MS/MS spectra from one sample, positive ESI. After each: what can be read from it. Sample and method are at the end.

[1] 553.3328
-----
130.057=26
147.083=124
169.139=22
183.155=77
211.150=230 C16H19+
212.151=27
227.108=61
244.135=999 C15H18NO2+
245.136=108
292.205=27
310.215=33
343.200=21
-----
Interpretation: Best ion formula, uncertain: C26H45N6O7+. Elutes at 149 s.
Ranked candidates for C26H44N6O7 [M+H]+: CC(C)CC(N)C(=O)N1CCCC1C(=O)NC(C(=O)N1CCCC1C(=O)NC(CCC(N)=O)C(=O)O)C(C)C: 22% | not listed: 78%

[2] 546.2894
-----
116.079=45
136.083=72
143.124=54
155.089=21
183.150=24
233.133=999 C18H17+
234.136=148
235.141=23
261.129=418 C19H17O+
262.129=61
268.166=55
279.137=170
280.137=25
376.189=77
-----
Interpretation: [M+H]+ of C27H39N5O7; a weak lead is CC(N)C(=O)NC(C(=O)N1CCCC1C(=O)NC(Cc1ccc(O)cc1)C(=O)N1CCCC1C(=O)O)C(C)C or something close to it. Elutes at 160 s.
Ranked candidates for C27H39N5O7 [M+H]+: CC(N)C(=O)NC(C(=O)N1CCCC1C(=O)NC(Cc1ccc(O)cc1)C(=O)N1CCCC1C(=O)O)C(C)C: 62% | not listed: 38%

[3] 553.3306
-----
126.061=33
155.119=34
183.146=33
195.115=35
197.131=28
200.144=288 C14H18N+
201.138=34
211.150=50 C16H19+
228.136=63 C10H18N3O3+
229.160=785 C16H21O+
230.161=117
247.115=84
325.196=33
326.210=999
327.213=178
-----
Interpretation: [M+H]+ of C26H44N6O7; a weak lead is CCC(C)C(NC(=O)C(N)CC(N)=O)C(=O)N1CCCC1C(=O)N1CCCC1C(=O)NC(CC(C)C)C(=O)O or something close to it. Likely class: Polypeptides. Elutes at 189 s.
Ranked candidates for C26H44N6O7 [M+H]+: CCC(C)C(NC(=O)C(N)CC(N)=O)C(=O)N1CCCC1C(=O)N1CCCC1C(=O)NC(CC(C)C)C(=O)O: 8% | CC(C)CC(NC(=O)C1CCCN1C(=O)C1CCCN1C(=O)C(NC(=O)C(N)CCC(N)=O)C(C)C)C(=O)O (in silico): 7% | CCC(C)C(NC(=O)C1CCCN1C(=O)C1CCCN1C(=O)C(NC(=O)C(N)CC(N)=O)C(C)CC)C(=O)O (in silico): 4% | not listed: 81%

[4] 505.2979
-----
119.055=82
120.089=238
127.094=95
129.110=77
130.093=88
136.082=544
137.086=86
147.120=118
155.087=527 C12H11+
171.086=60
183.155=432
211.121=63
217.138=650
226.157=119 C11H20N3O2+
229.159=999 C16H21O+
230.160=138
233.136=235 C18H17+
240.177=191 C17H22N+
244.170=805 C16H22NO+
245.135=273 C19H17+
249.164=175
250.163=75 C18H20N+
252.140=252 C17H18NO+
261.128=127
269.164=60
284.145=63
285.190=60 C19H25O2+
301.190=81
302.172=108 C13H24N3O5+
304.696=131
337.226=759
338.226=116 C21H28N3O+
365.221=386
399.206=84
434.276=87
484.293=97
-----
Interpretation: Best ion formula, uncertain: C26H41N4O6+. This scan alone may not settle the call. Elutes at 195 s.

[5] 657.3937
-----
126.062=21
169.139=20
171.155=75
195.118=27
197.132=40
199.150=122 C15H19+
263.143=504
264.146=69
296.198=29
298.216=21
360.194=999
361.198=202
362.199=24
459.259=20
-----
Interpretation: [M+H]+ of C34H52N6O7; probably CC(C)C(N)C(=O)NC(C(=O)NC(C(=O)N1CCCC1C(=O)N1CCCC1C(=O)NC(Cc1ccccc1)C(=O)O)C(C)C)C(C)C or a near isomer. Elutes at 218 s.
Ranked candidates for C34H52N6O7 [M+H]+: CC(C)C(N)C(=O)NC(C(=O)NC(C(=O)N1CCCC1C(=O)N1CCCC1C(=O)NC(Cc1ccccc1)C(=O)O)C(C)C)C(C)C: 72% | not listed: 28%

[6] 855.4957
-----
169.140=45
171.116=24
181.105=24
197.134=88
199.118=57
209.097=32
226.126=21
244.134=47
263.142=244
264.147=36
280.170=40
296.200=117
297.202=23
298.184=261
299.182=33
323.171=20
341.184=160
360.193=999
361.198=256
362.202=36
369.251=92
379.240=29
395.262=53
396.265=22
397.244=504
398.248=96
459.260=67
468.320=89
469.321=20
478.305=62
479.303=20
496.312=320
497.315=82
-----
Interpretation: Best ion formula, uncertain: C43H67N8O10+. This scan alone may not settle the call. Elutes at 232 s.
Ranked candidates for C43H66N8O10 [M+H]+: CC(C)C(NC(=O)C(NC(=O)C1CCCN1C(=O)C(N)C(C)O)C(C)C)C(=O)NC(C(=O)N1CCCC1C(=O)N1CCCC1C(=O)NC(Cc1ccccc1)C(=O)O)C(C)C: 10% | not listed: 90%

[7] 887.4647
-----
120.087=85
136.085=95
155.087=169 C12H11+
183.154=166
211.149=115 C16H19+
217.136=107 C13H17N2O+
233.133=148 C18H17+
240.177=53
245.130=79
252.137=161
261.128=205
263.143=64
268.169=94
326.209=109
337.223=508
338.227=138
341.177=65
365.219=971
366.225=192
367.229=54
383.229=63
390.182=60
399.198=75
408.189=123
480.282=999
481.282=281
505.236=68
512.283=123
528.273=55
562.264=72
627.348=140
744.419=87
772.397=108 C42H54N5O9+
887.465=227 precursor
-----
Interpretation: Best ion formula, uncertain: C46H63N8O10+. This scan alone may not settle the call. Elutes at 236 s.
Ranked candidates for C46H62N8O10 [M+H]+: CCC(C)C(NC(=O)C1CCCN1C(=O)CNC(=O)C1CCCN1C(=O)C(Cc1ccccc1)NC(=O)C1CCCN1C(=O)C(N)Cc1ccc(O)cc1)C(=O)N1CCCC1C(=O)O: 26% | not listed: 74%

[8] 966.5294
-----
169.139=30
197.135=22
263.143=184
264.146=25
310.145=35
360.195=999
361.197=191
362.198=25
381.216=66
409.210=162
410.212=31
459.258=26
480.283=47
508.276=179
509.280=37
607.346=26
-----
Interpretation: Ion C48H72N9O12+, likely [M+H]+ of C48H71N9O12; structure open. This scan alone may not settle the call. Elutes at 247 s.

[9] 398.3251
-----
98.070=22
128.077=37
138.134=125
144.071=53
156.073=34
166.126=52
184.139=254
185.143=44
212.134=57
230.147=33
284.263=24
352.324=999 C22H42NO2+ (loss of CH2O2)
353.326=258
354.332=27
398.326=142 precursor
-----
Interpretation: Best ion formula, uncertain: C23H44NO4+. Elutes at 432 s.

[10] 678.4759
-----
95.094=31
121.078=45
133.093=51
147.086=29
149.105=30
165.097=60
177.117=62
193.125=27
209.122=37
219.214=48 C16H27+
221.143=28
237.224=99 C16H29O+
247.209=437 C17H27O+
248.213=107
268.269=84
273.225=39
280.266=61 C18H34NO+
291.235=457 C19H31O2+
292.240=112
299.263=43
311.261=46 C19H35O3+
509.451=32
535.472=999 C34H63O4+
536.475=335
537.483=133
538.490=36
-----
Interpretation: Best ion formula, uncertain: C35H68NO11+. This scan alone may not settle the call. Elutes at 457 s.

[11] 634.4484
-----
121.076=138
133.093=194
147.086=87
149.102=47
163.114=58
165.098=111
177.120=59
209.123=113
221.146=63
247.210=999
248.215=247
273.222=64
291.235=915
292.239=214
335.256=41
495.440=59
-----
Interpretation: Ion formula C33H64NO10+; adduct and structure open. Elutes at 458 s.

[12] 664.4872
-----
95.093=35
109.112=36
123.125=38
207.215=41
225.226=64
237.226=38
268.267=163 C17H34NO+
269.275=41
299.261=131 C18H35O3+
300.267=57
521.455=291
522.461=124
523.469=999
524.472=464
525.479=65
-----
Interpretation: Tentatively the lipid PE 30:0 (C35H70NO8P, [M+H]+). This scan alone may not settle the call. Elutes at 468 s.

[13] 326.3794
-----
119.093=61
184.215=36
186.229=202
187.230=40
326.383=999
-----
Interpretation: Best ion formula, uncertain: C22H48N+. This scan alone may not settle the call. Elutes at 486 s.

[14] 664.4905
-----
109.109=37
111.125=25
123.125=32
137.140=32
151.154=31
207.215=36
211.206=25
225.228=22
237.227=24
254.250=21
268.267=171 C17H34NO+
269.275=25
299.262=125
300.265=29
521.455=295
522.462=141
523.471=999 C33H63O4+
524.475=454
525.475=69
-----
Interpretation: Best ion formula, uncertain: C35H71NO8P+. This scan alone may not settle the call. Elutes at 515 s.

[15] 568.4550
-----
102.102=46
123.125=51
311.296=307 C20H39O2+
312.303=62
368.353=999 C23H46NO2+
369.360=220
394.367=40 C25H48NO2+
568.456=95 precursor
-----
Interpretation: Ion C33H62NO6+, likely [M+H]+ of C33H61NO6; structure open. Elutes at 535 s.
Ranked candidates for C33H61NO6 [M+H]+: CCCCCCCCCCCCCCCCCC(=O)OCCN1C(C)(C)CC(OC(=O)CCC(=O)O)CC1(C)C (in silico): 21% | not listed: 79%

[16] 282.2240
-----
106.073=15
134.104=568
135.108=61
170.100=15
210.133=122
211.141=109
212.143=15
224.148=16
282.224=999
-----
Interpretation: Best ion formula, uncertain: C20H28N+. This scan alone may not settle the call. Elutes at 556 s.

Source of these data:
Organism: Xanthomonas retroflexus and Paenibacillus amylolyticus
Mass spectrometer: microTOF LC
Time: 24 h
Treatment: co-culture interaction zone
Medium: 50% tryptic soy agar
Extract: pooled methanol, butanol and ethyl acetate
Project: Two-Species interaction through pH stabilisation
